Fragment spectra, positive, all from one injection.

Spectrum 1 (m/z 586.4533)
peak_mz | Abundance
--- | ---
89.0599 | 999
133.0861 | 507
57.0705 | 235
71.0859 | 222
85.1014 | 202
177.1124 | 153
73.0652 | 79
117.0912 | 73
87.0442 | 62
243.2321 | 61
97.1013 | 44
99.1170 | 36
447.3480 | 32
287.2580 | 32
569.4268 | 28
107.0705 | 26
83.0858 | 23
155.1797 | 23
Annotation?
[M+NH4]+ of C29H60O10; a weak lead is CCCCCCCCCCCOCCOCCOCCOCCOCCOCCOCCOCCOCCO or something close to it. Likely class: Organooxygen compounds. RT = 320 s.
Annotated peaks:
  243.2321: C15H31O2+
  177.1124: C8H17O4+
  133.0861: C6H13O3+
  117.0912: C6H13O2+
  97.1013: C7H13+
  89.0599: C4H9O2+
  87.0442: C4H7O2+
  85.1014: C6H13+
  73.0652: C4H9O+
  71.0859: C5H11+
  57.0705: C4H9+
Ranked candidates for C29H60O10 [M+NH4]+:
  CCCCCCCCCCCOCCOCCOCCOCCOCCOCCOCCOCCOCCO 0.62
  none of these 0.38

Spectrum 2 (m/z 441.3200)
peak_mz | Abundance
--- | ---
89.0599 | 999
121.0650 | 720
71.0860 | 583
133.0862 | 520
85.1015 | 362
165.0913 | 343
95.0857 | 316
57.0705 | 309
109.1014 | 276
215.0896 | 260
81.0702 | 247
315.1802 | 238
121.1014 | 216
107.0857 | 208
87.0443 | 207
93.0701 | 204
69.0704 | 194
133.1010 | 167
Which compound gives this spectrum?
[M+H]+ of C25H44O6; a weak lead is CCCCCCCCCc1ccc(OCCOCCOCCOCCOCCO)cc1 or something close to it. RT = 325 s.
Annotated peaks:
  315.1802: C16H27O6+
  165.0913: C10H13O2+
  133.1010: C10H13+
  121.0650: C8H9O+
  109.1014: C8H13+
  107.0857: C8H11+
  95.0857: C7H11+
  93.0701: C7H9+
  87.0443: C4H7O2+
  85.1015: C6H13+
  81.0702: C6H9+
  71.0860: C5H11+
  69.0704: C5H9+
  57.0705: C4H9+
Ranked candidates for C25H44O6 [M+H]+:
  CCCCCCCCCc1ccc(OCCOCCOCCOCCOCCO)cc1 0.27
  CCCCCCC(C)(C)c1ccc(OCCOCCOCCOCCOCCO)cc1 0.14
  none of these 0.59

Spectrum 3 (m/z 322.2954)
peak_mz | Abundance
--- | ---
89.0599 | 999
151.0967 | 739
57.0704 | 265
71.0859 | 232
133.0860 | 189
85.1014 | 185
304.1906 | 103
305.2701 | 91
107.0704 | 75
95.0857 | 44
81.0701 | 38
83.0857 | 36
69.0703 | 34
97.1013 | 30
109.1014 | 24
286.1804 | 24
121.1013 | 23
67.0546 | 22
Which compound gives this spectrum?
[M+NH4]+ of C17H36O4; probably 2-[2-(2-undecoxyethoxy)ethoxy]ethanol, CCCCCCCCCCCOCCOCCOCCO or a near isomer. RT = 321 s.
Annotated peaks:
  305.2701: C17H37O4+ loss of NH3
  151.0967: C6H15O4+
  107.0704: C4H11O3+
  95.0857: C7H11+
  85.1014: C6H13+
  71.0859: C5H11+
  57.0704: C4H9+
Ranked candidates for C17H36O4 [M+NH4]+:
  2-[2-(2-undecoxyethoxy)ethoxy]ethanol, CCCCCCCCCCCOCCOCCOCCO 0.71
  none of these 0.29

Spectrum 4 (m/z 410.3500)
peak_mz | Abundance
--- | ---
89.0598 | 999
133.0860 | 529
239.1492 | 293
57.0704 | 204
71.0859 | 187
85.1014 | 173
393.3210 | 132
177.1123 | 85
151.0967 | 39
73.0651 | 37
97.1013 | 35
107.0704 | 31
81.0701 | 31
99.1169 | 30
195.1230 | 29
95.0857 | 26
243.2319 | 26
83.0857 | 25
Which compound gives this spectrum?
[M+NH4]+ of C21H44O6; a weak lead is 2-[2-[2-[2-(2-undecoxyethoxy)ethoxy]ethoxy]ethoxy]ethanol, CCCCCCCCCCCOCCOCCOCCOCCOCCO or something close to it. RT = 320 s.
Annotated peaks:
  393.3210: C21H45O6+ loss of NH3
  239.1492: C10H23O6+
  85.1014: C6H13+
  71.0859: C5H11+
  57.0704: C4H9+
Ranked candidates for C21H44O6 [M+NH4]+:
  2-[2-[2-[2-(2-undecoxyethoxy)ethoxy]ethoxy]ethoxy]ethanol, CCCCCCCCCCCOCCOCCOCCOCCOCCO 0.57
  CC(C)CCCCCCCCOCCOCCOCCOCCOCCO 0.06
  CCCCCCCC(C)CCOCCOCCOCCOCCOCCO 0.05
  CCC(C)CCCCCCCOCCOCCOCCOCCOCCO 0.05
  none of these 0.27

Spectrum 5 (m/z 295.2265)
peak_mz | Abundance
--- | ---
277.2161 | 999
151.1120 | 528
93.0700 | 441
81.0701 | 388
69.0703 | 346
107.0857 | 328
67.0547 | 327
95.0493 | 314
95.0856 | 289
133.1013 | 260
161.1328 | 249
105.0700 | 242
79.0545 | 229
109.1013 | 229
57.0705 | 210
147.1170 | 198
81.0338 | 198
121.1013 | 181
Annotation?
Ion C18H31O3+, likely [M+H]+ of C18H30O3; structure open. RT = 318 s.
Annotated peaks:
  277.2161: C18H29O2+ loss of H2O
  161.1328: C12H17+
  151.1120: C10H15O+
  147.1170: C11H15+
  133.1013: C10H13+
  109.1013: C8H13+
  107.0857: C8H11+
  105.0700: C8H9+
  95.0856: C7H11+
  95.0493: C6H7O+
  93.0700: C7H9+
  81.0701: C6H9+
  81.0338: C5H5O+
  79.0545: C6H7+
  69.0703: C5H9+
  67.0547: C5H7+
  57.0705: C4H9+

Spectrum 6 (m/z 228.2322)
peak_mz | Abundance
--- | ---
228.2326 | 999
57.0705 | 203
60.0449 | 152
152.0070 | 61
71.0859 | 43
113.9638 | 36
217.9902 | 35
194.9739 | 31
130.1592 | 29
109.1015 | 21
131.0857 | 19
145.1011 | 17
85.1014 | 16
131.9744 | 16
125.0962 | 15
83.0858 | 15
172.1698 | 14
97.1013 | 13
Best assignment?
Ion C14H30NO+, likely [M+H]+ of C14H29NO; structure open. A better scan would help confirm this. RT = 322 s.
Annotated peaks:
  228.2326: precursor
  172.1698: C10H22NO+ loss of C4H8
  130.1592: C8H20N+ loss of C6H10O
  125.0962: C8H13O+
  109.1015: C8H13+
  97.1013: C7H13+
  85.1014: C6H13+
  83.0858: C6H11+
  71.0859: C5H11+
  60.0449: C2H6NO+
  57.0705: C4H9+
Ranked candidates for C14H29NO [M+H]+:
  Tetradecanamide, CCCCCCCCCCCCCC(N)=O 0.12
  2-aminotetradec-3-en-1-ol, CCCCCCCCCCC=CC(N)CO 0.06
  N-dodecylacetamide, CCCCCCCCCCCCNC(C)=O 0.03
  none of these 0.79

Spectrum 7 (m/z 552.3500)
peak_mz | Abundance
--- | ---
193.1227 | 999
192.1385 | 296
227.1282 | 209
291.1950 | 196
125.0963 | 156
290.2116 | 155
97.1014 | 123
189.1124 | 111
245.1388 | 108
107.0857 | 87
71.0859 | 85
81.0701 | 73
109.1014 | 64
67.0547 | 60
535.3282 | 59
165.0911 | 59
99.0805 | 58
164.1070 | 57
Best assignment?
Low-mass fragments fit 125.0963 C8H13O+, 109.1014 C8H13+, 107.0857 C8H11+, 99.0805 C6H11O+, 97.1014 C7H13+, 81.0701 C6H9+, 71.0859 C5H11+, 67.0547 C5H7+. Ranked ion formulas (unconfirmed): C28H51NNaO8+, score 0.16; C25H50N3O10+, score 0.11. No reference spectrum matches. RT = 317 s

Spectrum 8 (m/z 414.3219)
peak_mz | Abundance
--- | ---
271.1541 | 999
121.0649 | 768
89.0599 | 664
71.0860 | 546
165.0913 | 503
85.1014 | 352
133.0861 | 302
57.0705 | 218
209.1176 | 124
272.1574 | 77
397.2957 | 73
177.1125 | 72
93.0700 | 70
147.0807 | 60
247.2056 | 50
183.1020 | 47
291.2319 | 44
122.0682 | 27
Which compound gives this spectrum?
Ion C23H44NO5+, likely [M+NH4]+ of C23H40O5; structure open. RT = 324 s.
Annotated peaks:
  397.2957: C23H41O5+ loss of NH3
  271.1541: C14H23O5+
  209.1176: C12H17O3+
  183.1020: C10H15O3+
  165.0913: C10H13O2+
  147.0807: C10H11O+
  121.0649: C8H9O+
  93.0700: C7H9+
  85.1014: C6H13+
  71.0860: C5H11+
  57.0705: C4H9+
Ranked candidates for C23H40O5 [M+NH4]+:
  CCCCCCC(C)(C)c1ccc(OCCOCCOCCOCCO)cc1 0.30
  none of these 0.70

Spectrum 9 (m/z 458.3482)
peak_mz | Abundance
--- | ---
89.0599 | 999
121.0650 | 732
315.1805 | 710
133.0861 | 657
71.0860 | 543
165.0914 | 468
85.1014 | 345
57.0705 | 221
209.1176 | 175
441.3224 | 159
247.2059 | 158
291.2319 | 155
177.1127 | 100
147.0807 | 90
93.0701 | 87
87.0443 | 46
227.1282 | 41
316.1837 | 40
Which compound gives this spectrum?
[M+NH4]+ of C25H44O6; a weak lead is CCCCCCCCCc1ccc(OCCOCCOCCOCCOCCO)cc1 or something close to it. RT = 324 s.
Annotated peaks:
  441.3224: C25H45O6+ loss of NH3
  315.1805: C16H27O6+
  247.2059: C17H27O+
  227.1282: C12H19O4+
  209.1176: C12H17O3+
  165.0914: C10H13O2+
  147.0807: C10H11O+
  121.0650: C8H9O+
  93.0701: C7H9+
  87.0443: C4H7O2+
  85.1014: C6H13+
  71.0860: C5H11+
  57.0705: C4H9+
Ranked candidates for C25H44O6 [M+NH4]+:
  CCCCCCC(C)(C)c1ccc(OCCOCCOCCOCCOCCO)cc1 0.28
  CCCCCCCCCc1ccc(OCCOCCOCCOCCOCCO)cc1 0.14
  none of these 0.58

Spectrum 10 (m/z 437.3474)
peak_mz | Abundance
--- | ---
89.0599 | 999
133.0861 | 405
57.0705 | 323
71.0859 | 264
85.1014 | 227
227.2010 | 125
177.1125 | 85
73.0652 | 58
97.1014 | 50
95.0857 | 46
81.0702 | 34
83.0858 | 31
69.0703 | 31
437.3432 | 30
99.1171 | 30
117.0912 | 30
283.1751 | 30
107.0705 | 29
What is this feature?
[M+H]+ of C23H48O7; a weak lead is CCCCCCCCCCCOCCOCCOCCOCCOCCOCCO or something close to it. RT = 321 s.
Annotated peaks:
  437.3432: precursor
  227.2010: C14H27O2+
  177.1125: C8H17O4+
  133.0861: C6H13O3+
  97.1014: C7H13+
  95.0857: C7H11+
  89.0599: C4H9O2+
  85.1014: C6H13+
  73.0652: C4H9O+
  71.0859: C5H11+
  57.0705: C4H9+
Ranked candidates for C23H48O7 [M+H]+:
  CCCCCCCCCCCOCCOCCOCCOCCOCCOCCO 0.59
  none of these 0.41

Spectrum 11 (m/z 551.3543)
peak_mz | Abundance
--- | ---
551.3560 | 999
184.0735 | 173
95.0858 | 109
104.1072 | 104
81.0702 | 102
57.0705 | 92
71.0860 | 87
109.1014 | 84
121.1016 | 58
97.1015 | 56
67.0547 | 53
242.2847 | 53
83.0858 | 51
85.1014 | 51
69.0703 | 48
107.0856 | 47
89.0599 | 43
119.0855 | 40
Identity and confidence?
Low-mass fragments fit 119.0855 C9H11+, 109.1014 C8H13+, 107.0856 C8H11+, 104.1072 C5H14NO+, 97.1015 C7H13+, 95.0858 C7H11+, 89.0599 C4H9O2+, 85.1014 C6H13+, 83.0858 C6H11+, 81.0702 C6H9+, 71.0860 C5H11+, 69.0703 C5H9+, 67.0547 C5H7+, 57.0705 C4H9+. Possible markers: 104.1072 (choline), 89.0599 (polyethylene glycol unit). Formula: undetermined. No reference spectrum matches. RT = 326 s

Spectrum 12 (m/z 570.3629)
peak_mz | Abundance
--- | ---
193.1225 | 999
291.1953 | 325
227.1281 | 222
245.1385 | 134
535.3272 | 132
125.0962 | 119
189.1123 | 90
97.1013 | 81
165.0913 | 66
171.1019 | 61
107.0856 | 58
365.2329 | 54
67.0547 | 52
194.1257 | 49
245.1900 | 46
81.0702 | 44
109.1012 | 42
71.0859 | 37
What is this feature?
Best ion formula, uncertain: C28H53NNaO9+. This ion alone may not settle the call. RT = 317 s.
Annotated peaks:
  291.1953: C18H27O3+
  245.1900: C17H25O+
  245.1385: C12H21O5+
  227.1281: C12H19O4+
  193.1225: C12H17O2+
  189.1123: C9H17O4+
  171.1019: C9H15O3+
  165.0913: C10H13O2+
  125.0962: C8H13O+
  109.1012: C8H13+
  107.0856: C8H11+
  97.1013: C7H13+
  81.0702: C6H9+
  67.0547: C5H7+

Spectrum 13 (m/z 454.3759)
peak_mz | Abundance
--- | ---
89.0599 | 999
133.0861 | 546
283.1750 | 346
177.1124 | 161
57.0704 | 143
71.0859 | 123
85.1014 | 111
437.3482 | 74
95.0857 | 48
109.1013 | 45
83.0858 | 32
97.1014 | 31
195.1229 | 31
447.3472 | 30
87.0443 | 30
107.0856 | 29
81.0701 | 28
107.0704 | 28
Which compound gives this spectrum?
[M+NH4]+ of C23H48O7; a weak lead is CCCCCCCCCCCOCCOCCOCCOCCOCCOCCO or something close to it. RT = 319 s.
Annotated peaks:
  437.3482: C23H49O7+ loss of NH3
  283.1750: C12H27O7+
  177.1124: C8H17O4+
  133.0861: C6H13O3+
  109.1013: C8H13+
  95.0857: C7H11+
  89.0599: C4H9O2+
  85.1014: C6H13+
  71.0859: C5H11+
  57.0704: C4H9+
Ranked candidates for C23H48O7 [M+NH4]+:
  CCCCCCCCCCCOCCOCCOCCOCCOCCOCCO 0.64
  none of these 0.36

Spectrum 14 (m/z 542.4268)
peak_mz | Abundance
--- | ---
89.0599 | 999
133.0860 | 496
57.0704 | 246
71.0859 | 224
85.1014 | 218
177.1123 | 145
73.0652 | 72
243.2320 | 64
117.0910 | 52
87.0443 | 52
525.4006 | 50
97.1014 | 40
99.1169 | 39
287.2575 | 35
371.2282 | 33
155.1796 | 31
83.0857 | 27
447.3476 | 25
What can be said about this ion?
[M+NH4]+ of C27H56O9; a weak lead is CCCCCCCCCCCOCCOCCOCCOCCOCCOCCOCCOCCO or something close to it. RT = 320 s.
Annotated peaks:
  525.4006: C27H57O9+ loss of NH3
  243.2320: C15H31O2+
  177.1123: C8H17O4+
  133.0860: C6H13O3+
  117.0910: C6H13O2+
  89.0599: C4H9O2+
  87.0443: C4H7O2+
  85.1014: C6H13+
  73.0652: C4H9O+
  71.0859: C5H11+
  57.0704: C4H9+
Ranked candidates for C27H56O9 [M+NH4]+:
  CCCCCCCCCCCOCCOCCOCCOCCOCCOCCOCCOCCO 0.60
  none of these 0.40

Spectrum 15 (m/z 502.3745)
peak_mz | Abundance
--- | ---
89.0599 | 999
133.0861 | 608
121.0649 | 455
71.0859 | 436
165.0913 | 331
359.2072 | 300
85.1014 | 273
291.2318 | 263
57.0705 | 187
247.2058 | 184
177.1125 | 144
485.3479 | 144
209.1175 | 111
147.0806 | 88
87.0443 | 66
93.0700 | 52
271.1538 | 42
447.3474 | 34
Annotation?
[M+NH4]+ of C27H48O7; a weak lead is CCCCCCCCCc1ccc(OCCOCCOCCOCCOCCOCCO)cc1 or something close to it. RT = 323 s.
Annotated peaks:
  485.3479: C27H49O7+ loss of NH3
  359.2072: C18H31O7+
  271.1538: C14H23O5+
  247.2058: C17H27O+
  209.1175: C12H17O3+
  165.0913: C10H13O2+
  147.0806: C10H11O+
  121.0649: C8H9O+
  93.0700: C7H9+
  87.0443: C4H7O2+
  85.1014: C6H13+
  71.0859: C5H11+
  57.0705: C4H9+
Ranked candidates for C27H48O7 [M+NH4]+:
  CCCCCCC(C)(C)c1ccc(OCCOCCOCCOCCOCCOCCO)cc1 0.21
  CCCCCCCCCc1ccc(OCCOCCOCCOCCOCCOCCO)cc1 0.14
  none of these 0.65

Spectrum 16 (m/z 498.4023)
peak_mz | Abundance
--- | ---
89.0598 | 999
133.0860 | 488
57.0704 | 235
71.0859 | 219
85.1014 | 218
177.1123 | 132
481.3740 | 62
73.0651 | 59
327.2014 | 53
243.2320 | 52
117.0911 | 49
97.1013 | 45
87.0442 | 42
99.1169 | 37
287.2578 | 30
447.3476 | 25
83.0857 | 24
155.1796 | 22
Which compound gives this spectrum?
[M+NH4]+ of C25H52O8; a weak lead is CCCCCCCCCCCOCCOCCOCCOCCOCCOCCOCCO or something close to it. RT = 319 s.
Annotated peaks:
  481.3740: C25H53O8+ loss of NH3
  327.2014: C14H31O8+
  243.2320: C15H31O2+
  177.1123: C8H17O4+
  133.0860: C6H13O3+
  117.0911: C6H13O2+
  97.1013: C7H13+
  89.0598: C4H9O2+
  87.0442: C4H7O2+
  85.1014: C6H13+
  73.0651: C4H9O+
  71.0859: C5H11+
  57.0704: C4H9+
Ranked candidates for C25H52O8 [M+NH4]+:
  CCCCCCCCCCOCC(C)OCCOCCOCCOCCOCCOCCO 0.30
  CCCCCCCCCCCOCCOCCOCCOCCOCCOCCOCCO 0.12
  none of these 0.58

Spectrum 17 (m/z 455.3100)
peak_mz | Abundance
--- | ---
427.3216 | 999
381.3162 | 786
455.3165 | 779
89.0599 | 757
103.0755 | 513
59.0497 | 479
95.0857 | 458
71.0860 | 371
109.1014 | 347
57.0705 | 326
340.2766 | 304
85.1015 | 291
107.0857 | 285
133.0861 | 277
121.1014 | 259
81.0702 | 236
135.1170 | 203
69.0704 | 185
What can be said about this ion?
Low-mass fragments fit 135.1170 C10H15+, 133.0861 C6H13O3+, 109.1014 C8H13+, 107.0857 C8H11+, 103.0755 C5H11O2+, 95.0857 C7H11+, 89.0599 C4H9O2+, 85.1015 C6H13+, 81.0702 C6H9+, 71.0860 C5H11+, 69.0704 C5H9+, 59.0497 C3H7O+, 57.0705 C4H9+. Possible markers: 133.0861 (polyethylene glycol unit), 89.0599 (polyethylene glycol unit). Formula: undetermined. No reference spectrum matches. RT = 325 s

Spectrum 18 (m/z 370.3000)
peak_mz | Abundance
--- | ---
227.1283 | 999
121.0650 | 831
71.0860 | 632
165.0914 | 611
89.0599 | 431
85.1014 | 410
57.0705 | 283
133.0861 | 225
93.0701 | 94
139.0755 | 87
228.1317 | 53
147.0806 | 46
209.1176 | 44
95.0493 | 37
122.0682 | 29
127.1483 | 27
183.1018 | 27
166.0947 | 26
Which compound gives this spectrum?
Low-mass fragments fit 133.0861 C6H13O3+, 121.0650 C8H9O+, 93.0701 C7H9+, 89.0599 C4H9O2+, 85.1014 C6H13+, 71.0860 C5H11+, 57.0705 C4H9+. Possible markers: 133.0861 (polyethylene glycol unit), 89.0599 (polyethylene glycol unit). Formula: undetermined. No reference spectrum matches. RT = 324 s

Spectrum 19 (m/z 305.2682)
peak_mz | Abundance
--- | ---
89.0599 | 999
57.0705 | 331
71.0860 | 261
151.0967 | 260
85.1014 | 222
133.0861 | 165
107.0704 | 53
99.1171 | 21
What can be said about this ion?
[M+H]+ of C17H36O4; probably 2-[2-(2-undecoxyethoxy)ethoxy]ethanol, CCCCCCCCCCCOCCOCCOCCO or a near isomer. RT = 322 s.
Annotated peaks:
  151.0967: C6H15O4+
  107.0704: C4H11O3+
  85.1014: C6H13+
  71.0860: C5H11+
  57.0705: C4H9+
Ranked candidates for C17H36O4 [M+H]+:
  2-[2-(2-undecoxyethoxy)ethoxy]ethanol, CCCCCCCCCCCOCCOCCOCCO 0.71
  2-[2-[2-(2-methyldecoxy)ethoxy]ethoxy]ethanol, CCCCCCCCC(C)COCCOCCOCCO 0.04
  none of these 0.25

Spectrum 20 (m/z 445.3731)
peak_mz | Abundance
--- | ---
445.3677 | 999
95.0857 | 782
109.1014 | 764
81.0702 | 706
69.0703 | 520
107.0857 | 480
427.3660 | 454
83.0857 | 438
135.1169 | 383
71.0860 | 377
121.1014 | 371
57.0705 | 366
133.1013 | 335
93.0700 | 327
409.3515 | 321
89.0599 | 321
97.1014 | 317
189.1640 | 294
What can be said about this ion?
Losses from the precursor: 2 H2O to 409.3515. Low-mass fragments fit 135.1169 C10H15+, 133.1013 C10H13+, 109.1014 C8H13+, 107.0857 C8H11+, 97.1014 C7H13+, 95.0857 C7H11+, 93.0700 C7H9+, 89.0599 C4H9O2+, 83.0857 C6H11+, 81.0702 C6H9+, 71.0860 C5H11+, 69.0703 C5H9+, 57.0705 C4H9+. Possible markers: 89.0599 (polyethylene glycol unit). Ranked ion formulas (unconfirmed): C23H49N4O4+, score 0.10. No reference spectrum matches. RT = 328 s

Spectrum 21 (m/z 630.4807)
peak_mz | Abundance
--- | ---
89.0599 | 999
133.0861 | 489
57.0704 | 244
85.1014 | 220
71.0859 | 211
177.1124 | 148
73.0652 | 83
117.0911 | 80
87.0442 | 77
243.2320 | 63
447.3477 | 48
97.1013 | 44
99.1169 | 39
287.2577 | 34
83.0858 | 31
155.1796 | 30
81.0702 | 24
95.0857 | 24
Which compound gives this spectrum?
[M+NH4]+ of C31H64O11; a weak lead is CCCCCCCCCCCOCCOCCOCCOCCOCCOCCOCCOCCOCCOCCO or something close to it. RT = 319 s.
Annotated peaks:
  243.2320: C15H31O2+
  177.1124: C8H17O4+
  133.0861: C6H13O3+
  117.0911: C6H13O2+
  97.1013: C7H13+
  89.0599: C4H9O2+
  87.0442: C4H7O2+
  85.1014: C6H13+
  73.0652: C4H9O+
  71.0859: C5H11+
  57.0704: C4H9+
Ranked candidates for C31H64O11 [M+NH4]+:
  CCCCCCCCCCCOCCOCCOCCOCCOCCOCCOCCOCCOCCOCCO 0.60
  none of these 0.40

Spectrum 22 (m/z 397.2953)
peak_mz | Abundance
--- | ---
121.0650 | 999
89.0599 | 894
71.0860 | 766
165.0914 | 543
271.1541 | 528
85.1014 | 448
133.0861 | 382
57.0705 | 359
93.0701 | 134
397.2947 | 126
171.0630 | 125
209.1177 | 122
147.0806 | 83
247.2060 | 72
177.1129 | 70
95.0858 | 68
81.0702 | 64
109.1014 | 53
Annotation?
[M+H]+ of C23H40O5; a weak lead is nonoxynol 4, CCCCCCCCCc1ccc(OCCOCCOCCOCCO)cc1 or something close to it. RT = 325 s.
Annotated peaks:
  397.2947: precursor
  271.1541: C14H23O5+
  247.2060: C17H27O+
  209.1177: C12H17O3+
  165.0914: C10H13O2+
  147.0806: C10H11O+
  121.0650: C8H9O+
  109.1014: C8H13+
  95.0858: C7H11+
  93.0701: C7H9+
  85.1014: C6H13+
  81.0702: C6H9+
  71.0860: C5H11+
  57.0705: C4H9+
Ranked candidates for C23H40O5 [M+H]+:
  CCCCCCC(C)(C)c1ccc(OCCOCCOCCOCCO)cc1 0.17
  nonoxynol 4, CCCCCCCCCc1ccc(OCCOCCOCCOCCO)cc1 0.15
  none of these 0.68

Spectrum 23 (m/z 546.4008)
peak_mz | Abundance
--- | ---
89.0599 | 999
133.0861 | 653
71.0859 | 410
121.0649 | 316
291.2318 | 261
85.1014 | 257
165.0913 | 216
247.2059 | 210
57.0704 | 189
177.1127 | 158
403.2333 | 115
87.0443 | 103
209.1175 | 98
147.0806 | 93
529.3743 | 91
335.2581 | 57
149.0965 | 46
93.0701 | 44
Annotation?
[M+NH4]+ of C29H52O8; a weak lead is CCCCCCCCCc1ccc(OCCOCCOCCOCCOCCOCCOCCO)cc1 or something close to it. Likely class: Benzene and substituted derivatives. RT = 324 s.
Annotated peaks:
  529.3743: C29H53O8+ loss of NH3
  403.2333: C20H35O8+
  291.2318: C19H31O2+
  247.2059: C17H27O+
  209.1175: C12H17O3+
  165.0913: C10H13O2+
  149.0965: C10H13O+
  147.0806: C10H11O+
  121.0649: C8H9O+
  93.0701: C7H9+
  87.0443: C4H7O2+
  85.1014: C6H13+
  71.0859: C5H11+
  57.0704: C4H9+
Ranked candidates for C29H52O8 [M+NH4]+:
  CCCCCCCCCc1ccc(OCCOCCOCCOCCOCCOCCOCCO)cc1 0.22
  CCCCCCC(C)(C)c1ccc(OCCOCCOCCOCCOCCOCCOCCO)cc1 0.18
  none of these 0.60

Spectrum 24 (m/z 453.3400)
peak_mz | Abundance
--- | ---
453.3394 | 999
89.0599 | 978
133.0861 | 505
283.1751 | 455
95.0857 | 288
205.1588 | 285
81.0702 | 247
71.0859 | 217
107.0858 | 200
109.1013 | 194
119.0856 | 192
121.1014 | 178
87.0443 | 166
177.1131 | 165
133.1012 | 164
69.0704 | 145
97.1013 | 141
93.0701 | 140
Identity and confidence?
Low-mass fragments fit 133.1012 C10H13+, 133.0861 C6H13O3+, 119.0856 C9H11+, 109.1013 C8H13+, 107.0858 C8H11+, 97.1013 C7H13+, 95.0857 C7H11+, 93.0701 C7H9+, 89.0599 C4H9O2+, 87.0443 C4H7O2+, 81.0702 C6H9+, 71.0859 C5H11+, 69.0704 C5H9+. Possible markers: 133.0861 (polyethylene glycol unit), 89.0599 (polyethylene glycol unit). Ranked ion formulas (unconfirmed): C23H49O8+, score 0.45. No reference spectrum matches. RT = 317 s

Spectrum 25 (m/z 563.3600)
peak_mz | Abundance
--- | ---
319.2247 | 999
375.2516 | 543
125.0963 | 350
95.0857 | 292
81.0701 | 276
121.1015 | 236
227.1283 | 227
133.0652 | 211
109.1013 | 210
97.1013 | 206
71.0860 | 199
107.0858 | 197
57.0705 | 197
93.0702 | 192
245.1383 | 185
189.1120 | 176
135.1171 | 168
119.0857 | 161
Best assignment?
Low-mass fragments fit 135.1171 C10H15+, 125.0963 C8H13O+, 119.0857 C9H11+, 109.1013 C8H13+, 107.0858 C8H11+, 97.1013 C7H13+, 95.0857 C7H11+, 93.0702 C7H9+, 81.0701 C6H9+, 71.0860 C5H11+, 57.0705 C4H9+. Formula: undetermined. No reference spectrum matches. RT = 327 s

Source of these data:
Sample origin: Homo sapiens
Mass spectrometer: Q Exactive
Study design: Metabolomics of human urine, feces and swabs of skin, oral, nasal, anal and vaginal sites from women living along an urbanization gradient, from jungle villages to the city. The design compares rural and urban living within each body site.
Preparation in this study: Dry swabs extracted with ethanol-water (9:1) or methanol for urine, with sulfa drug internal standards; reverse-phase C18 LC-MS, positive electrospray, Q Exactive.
Method: C18 positive ESI, Q Exactive
Clinical group: healthy
Material: nasal cavity
Extract: ethanol-water (9:1)
Project: Amerindians UrbanizationGradient
